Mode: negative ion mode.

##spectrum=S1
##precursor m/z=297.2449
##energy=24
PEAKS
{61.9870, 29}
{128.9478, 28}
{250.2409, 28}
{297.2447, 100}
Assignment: Ion formula probably C18H33O3-. The spectrum may be mixed. Eluted at 504 s.

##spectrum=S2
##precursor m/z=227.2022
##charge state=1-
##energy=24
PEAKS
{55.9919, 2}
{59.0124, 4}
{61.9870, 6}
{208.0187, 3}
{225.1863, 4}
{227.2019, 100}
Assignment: Ion formula probably C14H27O2-. Eluted at 505 s.

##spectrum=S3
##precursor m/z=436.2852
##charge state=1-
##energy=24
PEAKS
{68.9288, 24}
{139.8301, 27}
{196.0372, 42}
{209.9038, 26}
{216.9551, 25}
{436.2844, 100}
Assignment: Composition C21H43NO6P-; not identified further. A better scan would help confirm this. Eluted at 509 s.

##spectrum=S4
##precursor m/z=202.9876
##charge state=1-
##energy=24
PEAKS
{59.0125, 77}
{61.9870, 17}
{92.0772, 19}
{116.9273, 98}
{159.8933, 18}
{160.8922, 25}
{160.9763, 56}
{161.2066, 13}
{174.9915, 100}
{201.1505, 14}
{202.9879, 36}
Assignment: Losses from the precursor: CO to 174.9915, C2H2O to 160.9763. Eluted at 510 s.

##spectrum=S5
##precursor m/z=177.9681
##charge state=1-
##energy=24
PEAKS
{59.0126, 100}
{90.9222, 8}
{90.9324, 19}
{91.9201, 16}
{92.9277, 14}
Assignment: Reads as inorganic or metal-containing ion. Eluted at 511 s.

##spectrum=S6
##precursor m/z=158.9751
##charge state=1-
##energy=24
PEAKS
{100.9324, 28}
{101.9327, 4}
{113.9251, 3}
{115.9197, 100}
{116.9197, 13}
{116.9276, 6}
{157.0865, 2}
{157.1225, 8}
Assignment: Reads as inorganic or metal-containing ion. Eluted at 512 s.

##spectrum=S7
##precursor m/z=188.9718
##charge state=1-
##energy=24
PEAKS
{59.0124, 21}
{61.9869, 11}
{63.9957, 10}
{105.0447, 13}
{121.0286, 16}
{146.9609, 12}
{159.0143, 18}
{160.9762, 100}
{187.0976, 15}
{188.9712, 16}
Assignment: Losses from the precursor: CO to 160.9762, C2H2O to 146.9609. Eluted at 512 s.

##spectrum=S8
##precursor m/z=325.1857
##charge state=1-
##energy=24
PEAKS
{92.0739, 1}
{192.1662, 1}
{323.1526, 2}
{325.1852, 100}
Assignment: Ion formula probably C18H29O3S-. A better scan would help confirm this. Eluted at 512 s.

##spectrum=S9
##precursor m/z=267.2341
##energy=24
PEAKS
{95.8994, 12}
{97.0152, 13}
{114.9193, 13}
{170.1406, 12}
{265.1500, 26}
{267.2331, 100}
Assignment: Ion formula probably C17H31O2-. Eluted at 514 s.

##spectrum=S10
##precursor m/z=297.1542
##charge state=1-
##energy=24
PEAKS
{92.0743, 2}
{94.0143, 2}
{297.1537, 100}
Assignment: Composition C16H25O3S-; not identified further. A better scan would help confirm this. Eluted at 516 s.

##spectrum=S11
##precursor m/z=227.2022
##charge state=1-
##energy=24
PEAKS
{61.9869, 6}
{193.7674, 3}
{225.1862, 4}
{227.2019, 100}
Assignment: Ion formula probably C14H27O2-. A better scan would help confirm this. Eluted at 516 s.

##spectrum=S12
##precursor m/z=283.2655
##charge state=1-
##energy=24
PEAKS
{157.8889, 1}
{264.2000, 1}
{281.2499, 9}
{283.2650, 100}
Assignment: Likely formula C18H36O2 ([M-H]-, ion C18H35O2-). Eluted at 517 s.

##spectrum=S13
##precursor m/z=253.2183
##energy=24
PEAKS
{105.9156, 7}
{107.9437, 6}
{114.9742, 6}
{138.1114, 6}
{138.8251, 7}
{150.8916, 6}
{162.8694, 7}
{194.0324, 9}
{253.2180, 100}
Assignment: Ion formula probably C16H29O2-. Eluted at 517 s.

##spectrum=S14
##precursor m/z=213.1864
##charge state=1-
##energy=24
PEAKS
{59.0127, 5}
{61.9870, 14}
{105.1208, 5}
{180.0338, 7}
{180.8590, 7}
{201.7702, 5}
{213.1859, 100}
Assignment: Ion formula probably C13H25O2-. A better scan would help confirm this. Eluted at 519 s.

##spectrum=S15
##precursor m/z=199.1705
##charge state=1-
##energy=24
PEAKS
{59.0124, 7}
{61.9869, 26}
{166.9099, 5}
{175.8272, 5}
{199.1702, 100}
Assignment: Ion formula probably C12H23O2-. A better scan would help confirm this. Eluted at 519 s.

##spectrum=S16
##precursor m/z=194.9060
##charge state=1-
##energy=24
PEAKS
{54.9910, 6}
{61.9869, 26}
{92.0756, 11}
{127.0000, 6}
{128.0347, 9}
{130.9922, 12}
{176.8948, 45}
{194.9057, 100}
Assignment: Reads as inorganic or metal-containing ion. A better scan would help confirm this. Eluted at 520 s.

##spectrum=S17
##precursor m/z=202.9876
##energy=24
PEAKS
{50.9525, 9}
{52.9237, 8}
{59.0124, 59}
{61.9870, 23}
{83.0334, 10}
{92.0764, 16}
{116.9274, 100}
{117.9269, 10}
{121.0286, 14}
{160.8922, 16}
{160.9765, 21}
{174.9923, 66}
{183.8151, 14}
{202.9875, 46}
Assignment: Losses from the precursor: CO to 174.9923, C2H2O to 160.9765. Eluted at 521 s.

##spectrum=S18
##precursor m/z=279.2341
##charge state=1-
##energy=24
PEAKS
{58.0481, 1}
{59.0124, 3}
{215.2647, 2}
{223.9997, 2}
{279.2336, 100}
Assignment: Composition C18H31O2-; not identified further. A better scan would help confirm this. Eluted at 521 s.

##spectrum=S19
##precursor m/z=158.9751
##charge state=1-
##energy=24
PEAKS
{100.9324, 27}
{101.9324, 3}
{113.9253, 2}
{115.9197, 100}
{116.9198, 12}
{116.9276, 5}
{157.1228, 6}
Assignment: Reads as inorganic or metal-containing ion. Eluted at 522 s.

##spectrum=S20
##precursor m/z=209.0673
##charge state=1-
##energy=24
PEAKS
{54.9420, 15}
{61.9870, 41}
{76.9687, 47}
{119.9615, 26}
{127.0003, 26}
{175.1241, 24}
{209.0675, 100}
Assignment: Reads as inorganic or metal-containing ion. A better scan would help confirm this. Eluted at 523 s.

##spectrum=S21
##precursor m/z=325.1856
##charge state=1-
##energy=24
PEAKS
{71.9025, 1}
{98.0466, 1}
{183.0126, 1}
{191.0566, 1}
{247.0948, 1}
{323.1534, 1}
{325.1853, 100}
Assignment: Ion formula probably C18H29O3S-. A better scan would help confirm this. Eluted at 523 s.

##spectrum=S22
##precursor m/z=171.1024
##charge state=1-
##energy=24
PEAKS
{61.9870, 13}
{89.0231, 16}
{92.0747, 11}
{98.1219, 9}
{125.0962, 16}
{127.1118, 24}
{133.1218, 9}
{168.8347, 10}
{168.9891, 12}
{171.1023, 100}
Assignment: Ion formula probably C9H15O3-. The spectrum may be mixed. Eluted at 524 s.

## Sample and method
Source: Homo sapiens
MS platform: Thermo Q Exactive Orbitrap
Study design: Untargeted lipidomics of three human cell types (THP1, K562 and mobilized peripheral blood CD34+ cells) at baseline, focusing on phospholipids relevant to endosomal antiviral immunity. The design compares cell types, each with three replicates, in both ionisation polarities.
Material: cultured cells
Strain: THP1
Genotype: IFITM3 overexpression
Run details: group: THP1 Oe-IFITM3; chromatography: Reversed phase; ACQUITY UPLC HSS T3 (150 x 2.1mm,1.8um)
Dataset: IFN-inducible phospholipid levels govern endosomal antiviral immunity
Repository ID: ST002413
